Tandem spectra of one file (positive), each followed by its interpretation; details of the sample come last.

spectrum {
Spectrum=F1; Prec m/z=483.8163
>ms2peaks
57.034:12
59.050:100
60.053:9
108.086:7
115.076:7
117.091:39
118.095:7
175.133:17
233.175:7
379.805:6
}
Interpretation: Likely inorganic or metal-containing ion. A better scan would help confirm this. Elutes at 4.5 min.

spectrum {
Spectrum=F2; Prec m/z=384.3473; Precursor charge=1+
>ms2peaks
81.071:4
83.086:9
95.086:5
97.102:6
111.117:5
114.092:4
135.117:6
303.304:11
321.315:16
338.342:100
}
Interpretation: Ion formula C23H46NO3+; adduct and structure open. Elutes at 4.5 min.

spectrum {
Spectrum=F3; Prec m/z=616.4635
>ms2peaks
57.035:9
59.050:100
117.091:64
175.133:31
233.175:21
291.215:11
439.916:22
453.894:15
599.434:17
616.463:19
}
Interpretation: [M+NH4]+ of C30H62O11, probably PPG (10), CC(O)COC(C)COC(C)COC(C)COC(C)COC(C)COC(C)COC(C)COC(C)COC(C)CO. Elutes at 4.5 min.
Annotated peaks: 616.463 C30H66NO11+ (precursor); 233.175 C12H25O4+; 175.133 C9H19O3+; 117.091 C6H13O2+; 59.050 C3H7O+; 57.035 C3H5O+
Structure candidates for C30H62O11 [M+NH4]+, most likely first: PPG (10), CC(O)COC(C)COC(C)COC(C)COC(C)COC(C)COC(C)COC(C)COC(C)COC(C)CO, p=0.78; CC(O)COC(C)COC(C)COC(C)COC(C)COCC(C)OCC(C)OCC(C)OCC(C)OCC(C)O, p=0.06; something else, p=0.16

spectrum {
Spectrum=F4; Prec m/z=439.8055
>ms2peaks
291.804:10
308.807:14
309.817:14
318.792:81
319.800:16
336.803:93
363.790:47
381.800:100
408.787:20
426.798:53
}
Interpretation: Likely inorganic or metal-containing ion. Elutes at 4.5 min.

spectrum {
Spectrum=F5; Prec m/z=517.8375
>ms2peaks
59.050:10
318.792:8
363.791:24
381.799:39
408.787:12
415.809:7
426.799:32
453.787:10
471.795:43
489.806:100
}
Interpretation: Likely inorganic or metal-containing ion. Elutes at 4.5 min.

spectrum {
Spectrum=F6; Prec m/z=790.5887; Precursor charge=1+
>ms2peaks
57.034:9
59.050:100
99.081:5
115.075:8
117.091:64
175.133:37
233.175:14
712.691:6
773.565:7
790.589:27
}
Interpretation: Tentatively CC(O)COC(C)COC(C)COC(C)COC(C)COC(C)COC(C)COC(C)COC(C)COC(C)COC(C)COC(C)COC(C)CO (C39H80O14, [M+NH4]+). Likely class: Organooxygen compounds. Elutes at 4.4 min.
Annotated peaks: 790.589 C39H84NO14+ (precursor); 773.565 C39H81O14+ (loss of NH3); 233.175 C12H25O4+; 175.133 C9H19O3+; 117.091 C6H13O2+; 115.075 C6H11O2+; 99.081 C6H11O+; 59.050 C3H7O+; 57.034 C3H5O+
Structure candidates for C39H80O14 [M+NH4]+, most likely first: CC(O)COC(C)COC(C)COC(C)COC(C)COC(C)COC(C)COC(C)COC(C)COC(C)COC(C)COC(C)COC(C)CO, p=0.59; something else, p=0.41

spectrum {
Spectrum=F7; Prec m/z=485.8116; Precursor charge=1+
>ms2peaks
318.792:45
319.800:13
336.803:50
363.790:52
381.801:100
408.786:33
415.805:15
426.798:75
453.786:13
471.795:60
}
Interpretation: Likely inorganic or metal-containing ion. Elutes at 4.5 min.

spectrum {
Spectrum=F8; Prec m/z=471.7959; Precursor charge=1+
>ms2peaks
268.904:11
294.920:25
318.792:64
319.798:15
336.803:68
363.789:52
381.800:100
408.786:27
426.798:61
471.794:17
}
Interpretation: Likely inorganic or metal-containing ion. Elutes at 4.5 min.

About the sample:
Organism: Natronolimnobius baerhuensis
Instrument: Q Exactive
Strain: JCM 12253
Material: archaeal cells, intact polar lipids
Study: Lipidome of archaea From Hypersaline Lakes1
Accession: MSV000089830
